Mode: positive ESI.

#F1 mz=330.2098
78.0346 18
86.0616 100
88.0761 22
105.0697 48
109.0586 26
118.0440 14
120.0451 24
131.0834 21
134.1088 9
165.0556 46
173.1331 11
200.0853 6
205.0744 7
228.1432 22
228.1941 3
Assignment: Low-mass fragments fit 88.0761 C4H10NO+, 86.0616 C4H8NO+. Ranked ion formulas (unconfirmed): C17H32NO3S+, score 0.48. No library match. RT = 1570 s

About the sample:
Organism: Streptomyces sp.
Acquired on: 6530A Q-TOF LC/MS
Study design: Extracts of environmental Streptomyces and Nocardia actinobacterial isolates from Mexico were profiled by LC-MS/MS for natural products discovery. The design is a survey of isolates without treatment groups.
Preparation in this study: Bacterial extracts at 300 ng/uL, 2 uL injection, reverse phase C18 LC, positive electrospray ionization on an Agilent 6530A Q-TOF.
This injection: latitude and longitude as deposited: 26.59 N, 102.03 W
Study: Mexican Actinobacterial Isolates
